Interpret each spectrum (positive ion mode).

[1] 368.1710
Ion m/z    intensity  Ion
101.0599   15         C5H9O2+
117.0548   22         C5H9O3+
136.0759   10         C8H10NO+
141.0912   13         C8H13O2+
164.0709   33         C9H10NO2+
192.0658   61         C10H10NO3+
220.0972   16         C12H14NO3+
262.1077   59         C14H16NO4+
273.1487   8          C17H21O3+ (loss of CH5NO4)
287.1643   100
294.1343   15         C15H20NO5+ (loss of C3H6O2)
305.1746   9
315.1590   11
319.1543   10
333.1699   75
336.1445   59         C17H22NO6+ (loss of CH4O)
351.1814   15
368.1707   20         C18H26NO7+ precursor
-> Tentative composition C18H26NO7+. Retention time: 421 s.

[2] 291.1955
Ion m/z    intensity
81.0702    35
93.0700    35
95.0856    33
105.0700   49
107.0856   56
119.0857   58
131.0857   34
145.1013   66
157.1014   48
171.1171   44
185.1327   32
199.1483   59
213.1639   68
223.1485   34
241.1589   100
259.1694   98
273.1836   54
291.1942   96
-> Precursor loses CH4O to 259.1694. Low-mass fragments fit 171.1171 C13H15+, 157.1014 C12H13+, 131.0857 C10H11+, 119.0857 C9H11+, 107.0856 C8H11+, 105.0700 C8H9+, 95.0856 C7H11+, 93.0700 C7H9+, 81.0702 C6H9+. No formula scored well. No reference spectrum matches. Retention time: 426 s.

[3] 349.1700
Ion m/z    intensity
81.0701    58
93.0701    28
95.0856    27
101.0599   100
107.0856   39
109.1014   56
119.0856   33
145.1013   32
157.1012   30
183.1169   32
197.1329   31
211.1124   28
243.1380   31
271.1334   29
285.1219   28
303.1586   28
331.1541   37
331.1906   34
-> Low-mass fragments fit 157.1012 C12H13+, 119.0856 C9H11+, 109.1014 C8H13+, 107.0856 C8H11+, 101.0599 C5H9O2+, 95.0856 C7H11+, 93.0701 C7H9+, 81.0701 C6H9+. Ranked ion formulas (unconfirmed): C17H25N4O2S+ (77% of fragment height). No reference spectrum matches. Retention time: 426 s.

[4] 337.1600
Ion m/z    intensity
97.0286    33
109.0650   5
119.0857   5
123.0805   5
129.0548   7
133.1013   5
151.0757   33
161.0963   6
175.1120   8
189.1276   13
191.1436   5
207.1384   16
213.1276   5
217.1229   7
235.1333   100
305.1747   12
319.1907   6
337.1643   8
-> Low-mass fragments fit 151.0757 C9H11O2+, 133.1013 C10H13+, 129.0548 C6H9O3+, 123.0805 C8H11O+, 97.0286 C5H5O2+. No formula scored well. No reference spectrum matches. Retention time: 429 s.

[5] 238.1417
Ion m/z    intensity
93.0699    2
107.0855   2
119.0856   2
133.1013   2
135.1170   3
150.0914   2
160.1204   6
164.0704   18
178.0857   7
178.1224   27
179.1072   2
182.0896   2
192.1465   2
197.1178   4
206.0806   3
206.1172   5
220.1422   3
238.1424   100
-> The ion is C11H21NNaO3+. This ion alone may not settle the call. Retention time: 416 s.

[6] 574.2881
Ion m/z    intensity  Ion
102.0551   22         C4H8NO2+
121.0651   20         C8H9O+
126.1279   21         C8H16N+
133.1016   21         C10H13+
136.0761   22         C8H10NO+
244.1699   35         C16H22NO+
261.1969   42         C16H25N2O+
286.1798   26         C18H24NO2+
331.2022   71         C19H27N2O3+
341.1863   32         C20H25N2O3+
383.1966   35         C22H27N2O4+
415.2237   85         C23H31N2O5+
428.2193   29         C23H30N3O5+
460.2450   100        C24H34N3O6+
497.2407   27         C26H33N4O6+ (loss of C2H7NO2)
525.2368   23         C27H33N4O7+ (loss of CH7NO)
529.2668   90         C27H37N4O7+ (loss of CH3NO)
557.2623   42         C28H37N4O8+ (loss of NH3)
-> Ion C28H40N5O8+, likely [M+H]+ of C28H39N5O8; structure open. Retention time: 420 s.

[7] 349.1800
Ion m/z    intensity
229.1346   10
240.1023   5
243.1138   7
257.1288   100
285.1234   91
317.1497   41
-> Reads as metal adduct ion. Retention time: 416 s.

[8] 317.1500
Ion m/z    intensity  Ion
212.1074   6          C14H14NO+
229.1340   14         C14H17N2O+ (loss of C3H4O3)
243.1132   20         C14H15N2O2+ (loss of C3H6O2)
257.1288   85         C15H17N2O2+ (loss of C2H4O2)
285.1235   100        C16H17N2O3+ (loss of CH4O)
317.1482   8          C17H21N2O4+ precursor
-> Ion C17H21N2O4+, likely [M+H]+ of C17H20N2O4; structure open. Retention time: 420 s.

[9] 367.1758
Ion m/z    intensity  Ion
101.0599   100        C5H9O2+
105.0700   46         C8H9+
109.0650   48         C7H9O+
109.1015   44         C8H13+
119.0859   47         C9H11+
145.1014   45
157.1016   45         C12H13+
159.1172   42         C12H15+
171.1169   42         C13H15+
173.0964   54         C12H13O+
187.1119   43         C13H15O+
229.1229   55         C15H17O2+
243.1384   48         C16H19O2+
271.1332   49         C17H19O3+ (loss of C2H8O4)
289.1436   54         C17H21O4+ (loss of C2H6O3)
303.1595   45         C18H23O4+ (loss of CH2O2 + H2O)
349.1638   55
367.1754   73         C19H27O7+ precursor
-> Ion C19H27O7+, likely [M+H]+ of C19H26O7; structure open. Retention time: 426 s.

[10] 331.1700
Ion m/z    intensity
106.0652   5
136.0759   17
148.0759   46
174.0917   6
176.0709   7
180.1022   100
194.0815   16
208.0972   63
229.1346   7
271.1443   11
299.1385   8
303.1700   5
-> Low-mass fragments fit 136.0759 C8H10NO+, 106.0652 C7H8N+. Often a marker: 136.0759 (tyrosine immonium); isomers are possible. No formula scored well. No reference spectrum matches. Retention time: 415 s.

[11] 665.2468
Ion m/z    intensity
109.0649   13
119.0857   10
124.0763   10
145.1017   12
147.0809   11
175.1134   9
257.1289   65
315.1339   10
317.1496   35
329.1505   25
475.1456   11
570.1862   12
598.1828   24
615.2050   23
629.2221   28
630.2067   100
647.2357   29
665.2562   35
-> Precursor loses H2O to 647.2357. Low-mass fragments fit 124.0763 C7H10NO+, 119.0857 C9H11+, 109.0649 C7H9O+. No formula scored well. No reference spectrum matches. Retention time: 417 s.

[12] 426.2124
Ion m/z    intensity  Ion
105.0700   75         C8H9+
107.0857   68         C8H11+
109.1015   66         C8H13+
119.0857   64         C9H11+
143.0859   75         C11H11+
145.1014   74
171.1169   61         C13H15+
183.1169   64         C14H15+
197.1328   76         C15H17+
253.1955   72         C19H25+
281.1896   72         C20H25O+
299.1986   77
331.1541   77         C19H23O5+ (loss of C2H9NO3)
359.1497   63         C20H23O6+ (loss of CH9NO2)
363.1811   68         C20H27O6+ (loss of CH5NO2)
377.1599   74         C20H25O7+ (loss of CH7NO)
391.1754   100        C21H27O7+ (loss of H2O + NH3)
409.1870   66         C21H29O8+ (loss of NH3)
-> Tentative composition C21H32NO8+. Retention time: 429 s.

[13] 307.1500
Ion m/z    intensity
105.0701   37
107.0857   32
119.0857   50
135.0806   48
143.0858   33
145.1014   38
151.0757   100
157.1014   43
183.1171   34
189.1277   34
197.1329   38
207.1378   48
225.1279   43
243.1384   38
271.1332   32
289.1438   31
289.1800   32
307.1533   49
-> Low-mass fragments fit 157.1014 C12H13+, 151.0757 C9H11O2+, 143.0858 C11H11+, 135.0806 C9H11O+, 119.0857 C9H11+, 107.0857 C8H11+, 105.0701 C8H9+. No formula scored well. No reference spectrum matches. Retention time: 421 s.

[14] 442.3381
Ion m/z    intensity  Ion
89.0600    8          C4H9O2+ (piece *COC(C)CO)
99.0443    18         C5H7O2+
99.0806    6          C6H11O+
115.0756   12         C6H11O2+
117.0912   100        C6H13O2+
133.0861   6          C6H13O3+
175.1333   43         C9H19O3+
233.1750   14         C12H25O4+
251.1843   4
329.1758   5
347.1499   5
375.1408   5
389.2007   4
393.1509   4
407.1663   5
425.3113   10         C21H45O8+ (loss of NH3)
-> [M+NH4]+ of C21H44O8, probably PPG (7), CC(O)COC(C)COC(C)COC(C)COC(C)COC(C)COC(C)CO. Likely class: Organooxygen compounds. Retention time: 424 s.
Chance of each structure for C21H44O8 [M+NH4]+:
- PPG (7), CC(O)COC(C)COC(C)COC(C)COC(C)COC(C)COC(C)CO: 0.71
- CC(O)COCC(C)OCC(C)OCC(C)OCC(C)OCC(C)OCC(C)O: 0.04
- other: 0.25

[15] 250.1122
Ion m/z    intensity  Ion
105.0700   15         C8H9+
182.0498   100        C6H8N5S+ (loss of C5H8)
194.0498   15         C7H8N5S+ (loss of C4H8)
232.0790   5
250.1125   56         C11H16N5S+ precursor
-> Tentatively N-(3-methylbut-2-enyl)-2-methylsulfanyl-7H-purin-6-amine, CSc1nc(NCC=C(C)C)c2[nH]cnc2n1 (C11H15N5S, [M+H]+). Retention time: 428 s.
Chance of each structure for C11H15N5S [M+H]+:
- N-(3-methylbut-2-enyl)-2-methylsulfanyl-7H-purin-6-amine, CSc1nc(NCC=C(C)C)c2[nH]cnc2n1: 0.59
- other: 0.41

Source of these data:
Source given for the study: environmental samples
Mass spectrometer: Q Exactive
Material: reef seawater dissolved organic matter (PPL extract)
Setting: coral reef, Moorea
Extract: solid-phase extraction (PPL)
Data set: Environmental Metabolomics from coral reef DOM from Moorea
